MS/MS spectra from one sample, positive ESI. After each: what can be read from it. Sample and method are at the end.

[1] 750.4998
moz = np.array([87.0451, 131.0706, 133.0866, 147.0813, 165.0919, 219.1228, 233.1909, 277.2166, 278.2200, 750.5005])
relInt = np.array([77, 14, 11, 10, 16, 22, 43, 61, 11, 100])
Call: Tentatively CCCCCCCCc1ccc(OCCOCCOCCOCCOCCOCCOCCOCCOCCOCCOCCOC(C)=O)cc1 or a related isomer (C38H68O13, [M+NH4]+). Confidence 0.51. Eluted at 425 s.
Possible structures for C38H68O13 [M+NH4]+ (probability): CCCCCCCCc1ccc(OCCOCCOCCOCCOCCOCCOCCOCCOCCOCCOCCOC(C)=O)cc1 (0.30); CC(=O)OCCOCCOCCOCCOCCOCCOCCOCCOCCOCCOCCOc1ccc(C(C)(C)CC(C)(C)C)cc1 (in silico) (0.11); something else (0.59)
Annotated peaks: 750.5005 C38H72NO13+ (precursor); 277.2166 C18H29O2+; 233.1909 C16H25O+; 219.1228 C10H19O5+; 165.0919 C10H13O2+; 147.0813 C10H11O+; 133.0866 C6H13O3+; 131.0706 C6H11O3+; 87.0451 C4H7O2+

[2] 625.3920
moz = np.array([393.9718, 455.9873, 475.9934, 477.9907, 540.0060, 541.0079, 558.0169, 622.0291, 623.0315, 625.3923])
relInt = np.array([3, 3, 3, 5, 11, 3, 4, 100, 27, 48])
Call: The ion is C32H58NaO10+. Another ion of the same compound would help confirm this. Much of the strong signal is not assigned to this ion. Eluted at 412 s.

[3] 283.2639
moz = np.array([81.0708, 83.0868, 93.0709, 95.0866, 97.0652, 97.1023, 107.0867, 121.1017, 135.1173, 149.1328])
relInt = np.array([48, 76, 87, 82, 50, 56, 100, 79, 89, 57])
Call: Likely formula C18H34O2 ([M+H]+, ion C18H35O2+). Confidence 0.86. Eluted at 422 s.
Annotated peaks: 149.1328 C11H17+; 135.1173 C10H15+; 121.1017 C9H13+; 107.0867 C8H11+; 97.1023 C7H13+; 97.0652 C6H9O+; 95.0866 C7H11+; 93.0709 C7H9+; 81.0708 C6H9+

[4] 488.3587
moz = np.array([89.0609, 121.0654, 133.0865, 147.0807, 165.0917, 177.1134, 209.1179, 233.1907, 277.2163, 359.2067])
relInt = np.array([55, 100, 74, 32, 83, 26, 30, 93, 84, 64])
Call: Tentatively CC(C)(C)CC(C)(C)c1ccc(OCCOCCOCCOCCOCCOCCO)cc1 (C26H46O7, [M+NH4]+). Confidence 0.51. Eluted at 405 s.
Possible structures for C26H46O7 [M+NH4]+ (probability): CC(C)(C)CC(C)(C)c1ccc(OCCOCCOCCOCCOCCOCCO)cc1 (0.51); something else (0.49)
Annotated peaks: 359.2067 C18H31O7+; 233.1907 C16H25O+; 209.1179 C12H17O3+; 165.0917 C10H13O2+; 147.0807 C10H11O+; 121.0654 C8H9O+

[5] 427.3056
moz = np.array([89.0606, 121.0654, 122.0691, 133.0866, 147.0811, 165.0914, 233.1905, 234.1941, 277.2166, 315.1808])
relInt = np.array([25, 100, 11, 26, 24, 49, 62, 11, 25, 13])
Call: [M+H]+ of C24H42O6, probably CC(C)(C)CC(C)(C)c1ccc(OCCOCCOCCOCCOCCO)cc1. Confidence 0.72. Eluted at 398 s.
Possible structures for C24H42O6 [M+H]+ (probability): CC(C)(C)CC(C)(C)c1ccc(OCCOCCOCCOCCOCCO)cc1 (0.72); CCCCCC(C)(C)c1ccc(OCCOCCOCCOCCOCCO)cc1 (0.03); something else (0.25)
Annotated peaks: 315.1808 C16H27O6+ from *c1ccc(OCCOCCOCCOCCOCCO)cc1; 277.2166 C18H29O2+ from *CCOCCOc1ccc(C(C)(C)CC(C)(C)C)cc1; 233.1905 C16H25O+ from *CCOc1ccc(C(C)(C)CC(C)(C)C)cc1; 165.0914 C10H13O2+; 147.0811 C10H11O+; 121.0654 C8H9O+

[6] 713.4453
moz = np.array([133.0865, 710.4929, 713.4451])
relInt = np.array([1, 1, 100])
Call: Tentatively Octoxynol-11, CC(C)(C)CC(C)(C)c1ccc(OCCOCCOCCOCCOCCOCCOCCOCCOCCOCCOCCO)cc1 (C36H66O12, [M+Na]+). A better scan would help confirm this. Confidence 0.51. Eluted at 405 s.
Possible structures for C36H66O12 [M+Na]+ (probability): Octoxynol-11, CC(C)(C)CC(C)(C)c1ccc(OCCOCCOCCOCCOCCOCCOCCOCCOCCOCCOCCO)cc1 (0.51); CCCCCCCCc1ccc(OCCOCCOCCOCCOCCOCCOCCOCCOCCOCCOCCO)cc1 (0.03); something else (0.46)
Annotated peaks: 713.4451 C36H66NaO12+ (precursor); 133.0865 C6H13O3+

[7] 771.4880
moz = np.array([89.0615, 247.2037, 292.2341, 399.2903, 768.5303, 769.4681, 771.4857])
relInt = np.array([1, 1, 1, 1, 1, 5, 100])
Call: Tentative composition C39H72NaO13+. Another ion of the same compound would help confirm this. Eluted at 413 s.

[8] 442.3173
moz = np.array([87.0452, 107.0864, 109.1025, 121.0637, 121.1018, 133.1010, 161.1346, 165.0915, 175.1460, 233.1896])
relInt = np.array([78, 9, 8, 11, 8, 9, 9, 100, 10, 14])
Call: Likely formula C24H40O6 ([M+NH4]+, ion C24H44NO6+). Another ion of the same compound would help confirm this. Confidence 0.73. Eluted at 437 s.
Annotated peaks: 233.1896 C16H25O+; 165.0915 C10H13O2+; 133.1010 C10H13+; 121.1018 C9H13+; 109.1025 C8H13+; 107.0864 C8H11+; 87.0452 C4H7O2+

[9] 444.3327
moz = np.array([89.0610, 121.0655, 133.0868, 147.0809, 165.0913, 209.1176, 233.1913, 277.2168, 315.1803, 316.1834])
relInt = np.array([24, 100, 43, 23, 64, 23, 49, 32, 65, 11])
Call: Tentatively CC(C)(C)CC(C)(C)c1ccc(OCCOCCOCCOCCOCCO)cc1 (C24H42O6, [M+NH4]+). Confidence 0.68. Eluted at 406 s.
Possible structures for C24H42O6 [M+NH4]+ (probability): CC(C)(C)CC(C)(C)c1ccc(OCCOCCOCCOCCOCCO)cc1 (0.68); CCCCCC(C)(C)c1ccc(OCCOCCOCCOCCOCCO)cc1 (0.04); something else (0.28)
Annotated peaks: 315.1803 C16H27O6+; 233.1913 C16H25O+; 209.1176 C12H17O3+; 165.0913 C10H13O2+; 147.0809 C10H11O+; 121.0655 C8H9O+

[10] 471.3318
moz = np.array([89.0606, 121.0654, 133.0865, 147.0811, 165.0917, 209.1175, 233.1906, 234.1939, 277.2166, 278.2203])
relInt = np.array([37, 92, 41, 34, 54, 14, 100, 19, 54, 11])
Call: Tentatively CC(C)(C)CC(C)(C)c1ccc(OCCOCCOCCOCCOCCOCCO)cc1 (C26H46O7, [M+H]+). Confidence 0.64. Eluted at 398 s.
Possible structures for C26H46O7 [M+H]+ (probability): CC(C)(C)CC(C)(C)c1ccc(OCCOCCOCCOCCOCCOCCO)cc1 (0.64); something else (0.36)
Annotated peaks: 277.2166 C18H29O2+; 233.1906 C16H25O+; 209.1175 C12H17O3+; 165.0917 C10H13O2+; 147.0811 C10H11O+; 121.0654 C8H9O+

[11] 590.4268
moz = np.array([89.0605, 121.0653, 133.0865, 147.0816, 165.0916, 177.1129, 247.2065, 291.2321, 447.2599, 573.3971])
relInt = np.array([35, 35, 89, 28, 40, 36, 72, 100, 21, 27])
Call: Tentatively CCCCCCCCCc1ccc(OCCOCCOCCOCCOCCOCCOCCOCCO)cc1 or a related isomer (C31H56O9, [M+NH4]+). Confidence 0.52. Eluted at 421 s.
Possible structures for C31H56O9 [M+NH4]+ (probability): CCCCCCC(C)(C)c1ccc(OCCOCCOCCOCCOCCOCCOCCOCCO)cc1 (0.19); CCCCCCCCCc1ccc(OCCOCCOCCOCCOCCOCCOCCOCCO)cc1 (0.19); something else (0.62)
Annotated peaks: 447.2599 C22H39O9+; 291.2321 C19H31O2+; 247.2065 C17H27O+; 165.0916 C10H13O2+; 147.0816 C10H11O+; 121.0653 C8H9O+

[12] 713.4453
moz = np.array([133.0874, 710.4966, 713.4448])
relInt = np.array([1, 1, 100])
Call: Tentative composition C36H66NaO12+. A better scan would help confirm this. Eluted at 407 s.

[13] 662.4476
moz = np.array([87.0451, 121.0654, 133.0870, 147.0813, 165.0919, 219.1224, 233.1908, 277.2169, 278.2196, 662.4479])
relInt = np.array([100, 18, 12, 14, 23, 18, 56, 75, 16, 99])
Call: Tentatively CCCCCCCCc1ccc(OCCOCCOCCOCCOCCOCCOCCOCCOCCOC(C)=O)cc1 or a related isomer (C34H60O11, [M+NH4]+). Confidence 0.52. Eluted at 427 s.
Possible structures for C34H60O11 [M+NH4]+ (probability): CCCCCCCCc1ccc(OCCOCCOCCOCCOCCOCCOCCOCCOCCOC(C)=O)cc1 (0.22); CC(=O)OCCOCCOCCOCCOCCOCCOCCOCCOCCOc1ccc(C(C)(C)CC(C)(C)C)cc1 (in silico) (0.06); something else (0.72)
Annotated peaks: 662.4479 C34H64NO11+ (precursor); 277.2169 C18H29O2+; 233.1908 C16H25O+; 219.1224 C10H19O5+; 165.0919 C10H13O2+; 147.0813 C10H11O+; 133.0870 C6H13O3+; 121.0654 C8H9O+; 87.0451 C4H7O2+

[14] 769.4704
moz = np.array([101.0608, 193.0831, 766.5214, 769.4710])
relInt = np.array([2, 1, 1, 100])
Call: The ion is C39H70NaO13+. Another ion of the same compound would help confirm this. Eluted at 440 s.

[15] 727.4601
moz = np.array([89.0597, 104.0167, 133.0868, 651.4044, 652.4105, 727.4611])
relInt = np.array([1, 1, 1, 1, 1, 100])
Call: Tentative composition C37H68NaO12+. Another ion of the same compound would help confirm this. Eluted at 419 s.

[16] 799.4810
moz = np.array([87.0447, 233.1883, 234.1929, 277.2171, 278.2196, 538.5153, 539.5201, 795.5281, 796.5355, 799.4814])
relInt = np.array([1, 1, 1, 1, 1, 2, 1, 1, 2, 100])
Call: Likely formula C40H72O14 ([M+Na]+, ion C40H72NaO14+). Another ion of the same compound would help confirm this. Confidence 0.85. Eluted at 426 s.
Annotated peaks: 799.4814 C40H72NaO14+ (precursor); 277.2171 C18H29O2+; 233.1883 C14H26NaO+; 87.0447 C4H7O2+

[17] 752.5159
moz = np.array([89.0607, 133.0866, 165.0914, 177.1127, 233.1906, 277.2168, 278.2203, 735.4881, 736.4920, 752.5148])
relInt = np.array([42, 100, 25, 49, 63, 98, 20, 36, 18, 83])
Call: Tentatively CC(C)(C)CC(C)(C)c1ccc(OCCOCCOCCOCCOCCOCCOCCOCCOCCOCCOCCOCCO)cc1 or a related isomer (C38H70O13, [M+NH4]+). Confidence 0.52. Eluted at 394 s.
Possible structures for C38H70O13 [M+NH4]+ (probability): CC(C)(C)CC(C)(C)c1ccc(OCCOCCOCCOCCOCCOCCOCCOCCOCCOCCOCCOCCO)cc1 (0.47); CCCCCCCCc1ccc(OCCOCCOCCOCCOCCOCCOCCOCCOCCOCCOCCOCCO)cc1 (0.12); something else (0.41)
Annotated peaks: 752.5148 C38H74NO13+ (precursor); 735.4881 C38H71O13+ loss of NH3; 277.2168 C18H29O2+; 233.1906 C16H25O+; 177.1127 C8H17O4+; 165.0914 C10H13O2+; 133.0866 C6H13O3+; 89.0607 C4H9O2+

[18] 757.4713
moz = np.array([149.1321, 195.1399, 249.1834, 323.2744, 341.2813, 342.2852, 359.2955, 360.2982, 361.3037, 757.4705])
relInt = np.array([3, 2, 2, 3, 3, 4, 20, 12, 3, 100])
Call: Likely formula C38H70O13 ([M+Na]+, ion C38H70NaO13+). Another ion of the same compound would help confirm this. Confidence 0.84. Eluted at 411 s.
Annotated peaks: 757.4705 C38H70NaO13+ (precursor); 359.2955 C24H39O2+; 341.2813 C22H38NaO+; 323.2744 C24H35+; 249.1834 C14H26NaO2+; 149.1321 C11H17+

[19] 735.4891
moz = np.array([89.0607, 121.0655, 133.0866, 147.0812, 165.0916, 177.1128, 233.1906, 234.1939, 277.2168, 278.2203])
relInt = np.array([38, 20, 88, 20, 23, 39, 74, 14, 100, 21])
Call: Tentatively CCCCCCCCc1ccc(OCCOCCOCCOCCOCCOCCOCCOCCOCCOCCOCCOCCO)cc1 or a related isomer (C38H70O13, [M+H]+). Confidence 0.51. Eluted at 394 s.
Possible structures for C38H70O13 [M+H]+ (probability): CC(C)(C)CC(C)(C)c1ccc(OCCOCCOCCOCCOCCOCCOCCOCCOCCOCCOCCOCCO)cc1 (0.30); CCCCCCCCc1ccc(OCCOCCOCCOCCOCCOCCOCCOCCOCCOCCOCCOCCO)cc1 (0.16); something else (0.54)
Annotated peaks: 277.2168 C18H29O2+; 233.1906 C16H25O+; 177.1128 C8H17O4+; 165.0916 C10H13O2+; 147.0812 C10H11O+; 133.0866 C6H13O3+; 121.0655 C8H9O+; 89.0607 C4H9O2+

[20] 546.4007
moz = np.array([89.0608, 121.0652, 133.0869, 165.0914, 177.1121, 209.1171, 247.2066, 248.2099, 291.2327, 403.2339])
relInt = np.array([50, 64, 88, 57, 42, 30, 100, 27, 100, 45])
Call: Tentatively CCCCCCCCCc1ccc(OCCOCCOCCOCCOCCOCCOCCO)cc1 or a related isomer (C29H52O8, [M+NH4]+). Confidence 0.52. Eluted at 421 s.
Possible structures for C29H52O8 [M+NH4]+ (probability): CCCCCCCCCc1ccc(OCCOCCOCCOCCOCCOCCOCCO)cc1 (0.22); CCCCCCC(C)(C)c1ccc(OCCOCCOCCOCCOCCOCCOCCO)cc1 (0.18); something else (0.60)
Annotated peaks: 403.2339 C20H35O8+; 291.2327 C19H31O2+; 247.2066 C17H27O+; 209.1171 C12H17O3+; 165.0914 C10H13O2+; 121.0652 C8H9O+

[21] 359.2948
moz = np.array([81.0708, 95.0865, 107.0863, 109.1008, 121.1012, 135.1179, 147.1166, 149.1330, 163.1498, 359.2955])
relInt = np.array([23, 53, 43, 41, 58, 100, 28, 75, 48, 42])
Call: Tentatively Lithocholic acid, CC(CCC(=O)O)C1CCC2C3CCC4CC(O)CCC4(C)C3CCC12C (C24H40O3, [M+H-H2O]+). Confidence 0.59. Eluted at 411 s.
Possible structures for C24H40O3 [M+H-H2O]+ (probability): Lithocholic acid, CC(CCC(=O)O)C1CCC2C3CCC4CC(O)CCC4(C)C3CCC12C (0.59); CC(CCC(=O)O)C1CCC2C3CCC4CCCC(O)C4(C)C3CCC12C (0.04); 7alpha-Hydroxy-5beta-cholan-24-oic Acid, CC(CCC(=O)O)C1CCC2C3C(O)CC4CCCCC4(C)C3CCC12C (0.03); something else (0.34)
Annotated peaks: 359.2955 C24H39O2+ (precursor); 149.1330 C11H17+; 147.1166 C11H15+; 135.1179 C10H15+; 121.1012 C9H13+; 109.1008 C8H13+; 107.0863 C8H11+; 95.0865 C7H11+; 81.0708 C6H9+

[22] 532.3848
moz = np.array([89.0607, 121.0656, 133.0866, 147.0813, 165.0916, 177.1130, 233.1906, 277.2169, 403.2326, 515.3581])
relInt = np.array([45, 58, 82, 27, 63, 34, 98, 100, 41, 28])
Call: [M+NH4]+ of C28H50O8, probably CC(C)(C)CC(C)(C)c1ccc(OCCOCCOCCOCCOCCOCCOCCO)cc1. Likely class: Benzene and substituted derivatives. Confidence 0.76. Eluted at 403 s.
Possible structures for C28H50O8 [M+NH4]+ (probability): CC(C)(C)CC(C)(C)c1ccc(OCCOCCOCCOCCOCCOCCOCCO)cc1 (0.76); something else (0.24)
Annotated peaks: 515.3581 C28H51O8+ loss of NH3; 403.2326 C20H35O8+ from *c1ccc(OCCOCCOCCOCCOCCOCCOCCO)cc1; 277.2169 C18H29O2+ from *CCOCCOc1ccc(C(C)(C)CC(C)(C)C)cc1; 233.1906 C16H25O+ from *CCOc1ccc(C(C)(C)CC(C)(C)C)cc1; 165.0916 C10H13O2+; 147.0813 C10H11O+; 121.0656 C8H9O+

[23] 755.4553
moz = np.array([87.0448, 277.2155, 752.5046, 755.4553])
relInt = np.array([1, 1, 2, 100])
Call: The ion is C38H68NaO13+. Another ion of the same compound would help confirm this. Eluted at 425 s.

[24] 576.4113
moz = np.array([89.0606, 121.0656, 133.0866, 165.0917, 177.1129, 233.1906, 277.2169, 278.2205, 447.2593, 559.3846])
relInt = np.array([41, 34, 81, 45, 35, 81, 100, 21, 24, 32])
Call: Tentatively Anapoe-X-114, CC(C)(C)CC(C)(C)c1ccc(OCCOCCOCCOCCOCCOCCOCCOCCO)cc1 (C30H54O9, [M+NH4]+). Confidence 0.59. Eluted at 400 s.
Possible structures for C30H54O9 [M+NH4]+ (probability): Anapoe-X-114, CC(C)(C)CC(C)(C)c1ccc(OCCOCCOCCOCCOCCOCCOCCOCCO)cc1 (0.59); something else (0.41)
Annotated peaks: 559.3846 C30H55O9+ loss of NH3; 447.2593 C22H39O9+; 277.2169 C18H29O2+; 233.1906 C16H25O+; 177.1129 C8H17O4+; 165.0917 C10H13O2+; 133.0866 C6H13O3+; 121.0656 C8H9O+; 89.0606 C4H9O2+

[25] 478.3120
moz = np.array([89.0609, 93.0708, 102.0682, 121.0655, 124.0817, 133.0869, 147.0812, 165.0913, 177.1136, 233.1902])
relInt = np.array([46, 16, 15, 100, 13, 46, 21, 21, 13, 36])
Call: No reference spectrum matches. No formula scored well. By mass alone: 133.0869 C6H13O3+, 121.0655 C8H9O+, 93.0708 C7H9+, 89.0609 C4H9O2+. Eluted at 395 s.

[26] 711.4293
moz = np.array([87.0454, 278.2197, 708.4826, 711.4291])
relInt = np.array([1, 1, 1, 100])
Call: Tentative composition C36H64NaO12+. Another ion of the same compound would help confirm this. Eluted at 426 s.

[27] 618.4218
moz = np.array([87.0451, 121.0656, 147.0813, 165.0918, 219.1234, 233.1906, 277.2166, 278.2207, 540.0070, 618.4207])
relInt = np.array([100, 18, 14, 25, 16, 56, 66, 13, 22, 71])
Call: Tentatively CCCCCCCCc1ccc(OCCOCCOCCOCCOCCOCCOCCOCCOC(C)=O)cc1 or a related isomer (C32H56O10, [M+NH4]+). Confidence 0.51. Eluted at 429 s.
Possible structures for C32H56O10 [M+NH4]+ (probability): CCCCCCCCc1ccc(OCCOCCOCCOCCOCCOCCOCCOCCOC(C)=O)cc1 (0.28); CC(=O)OCCOCCOCCOCCOCCOCCOCCOCCOc1ccc(C(C)(C)CC(C)(C)C)cc1 (in silico) (0.11); something else (0.61)
Annotated peaks: 618.4207 C32H60NO10+ (precursor); 277.2166 C18H29O2+; 233.1906 C16H25O+; 219.1234 C10H19O5+; 165.0918 C10H13O2+; 147.0813 C10H11O+; 121.0656 C8H9O+; 87.0451 C4H7O2+

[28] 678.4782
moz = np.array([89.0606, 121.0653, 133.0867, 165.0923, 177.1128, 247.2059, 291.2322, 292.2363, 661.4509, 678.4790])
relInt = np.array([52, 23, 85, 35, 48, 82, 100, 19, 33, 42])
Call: Tentatively CCCCCCCCCc1ccc(OCCOCCOCCOCCOCCOCCOCCOCCOCCOCCO)cc1 or a related isomer (C35H64O11, [M+NH4]+). Confidence 0.51. Eluted at 414 s.
Possible structures for C35H64O11 [M+NH4]+ (probability): CCCCCCCCCc1ccc(OCCOCCOCCOCCOCCOCCOCCOCCOCCOCCO)cc1 (0.27); CCCCCCC(C)(C)c1ccc(OCCOCCOCCOCCOCCOCCOCCOCCOCCOCCO)cc1 (0.16); CC(C)CC(C)CC(C)c1ccc(OCCOCCOCCOCCOCCOCCOCCOCCOCCOCCO)cc1 (0.04); something else (0.53)
Annotated peaks: 678.4790 C35H68NO11+ (precursor); 661.4509 C35H65O11+ loss of NH3; 291.2322 C19H31O2+; 247.2059 C17H27O+; 177.1128 C8H17O4+; 165.0923 C10H13O2+; 133.0867 C6H13O3+; 121.0653 C8H9O+; 89.0606 C4H9O2+

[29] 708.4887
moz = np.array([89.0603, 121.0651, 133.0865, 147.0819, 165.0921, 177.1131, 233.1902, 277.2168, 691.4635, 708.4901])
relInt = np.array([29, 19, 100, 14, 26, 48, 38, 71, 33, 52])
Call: Tentatively Octoxynol-11, CC(C)(C)CC(C)(C)c1ccc(OCCOCCOCCOCCOCCOCCOCCOCCOCCOCCOCCO)cc1 or a related isomer (C36H66O12, [M+NH4]+). Confidence 0.51. Eluted at 409 s.
Possible structures for C36H66O12 [M+NH4]+ (probability): Octoxynol-11, CC(C)(C)CC(C)(C)c1ccc(OCCOCCOCCOCCOCCOCCOCCOCCOCCOCCOCCO)cc1 (0.37); CCCCCCCCc1ccc(OCCOCCOCCOCCOCCOCCOCCOCCOCCOCCOCCO)cc1 (0.11); something else (0.52)
Annotated peaks: 708.4901 C36H70NO12+ (precursor); 691.4635 C36H67O12+ loss of NH3; 277.2168 C18H29O2+; 233.1902 C16H25O+; 177.1131 C8H17O4+; 165.0921 C10H13O2+; 147.0819 C10H11O+; 133.0865 C6H13O3+; 121.0651 C8H9O+; 89.0603 C4H9O2+

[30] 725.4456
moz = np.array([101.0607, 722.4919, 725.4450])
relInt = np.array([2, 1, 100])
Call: Tentative composition C43H67O5P2+. A better scan would help confirm this. Confidence 0.82. Eluted at 442 s.
Annotated peaks: 725.4450 C43H67O5P2+ (precursor); 101.0607 C5H9O2+

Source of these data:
Species: Homo sapiens
MS platform: maXis
Preparation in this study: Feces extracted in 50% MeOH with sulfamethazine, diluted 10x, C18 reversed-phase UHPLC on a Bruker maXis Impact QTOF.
Method: C18 RP-UHPLC, Bruker maXis Impact
Clinical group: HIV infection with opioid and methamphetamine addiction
Material: feces
Treatment: with buffer
Extract: 50% methanol
Dataset: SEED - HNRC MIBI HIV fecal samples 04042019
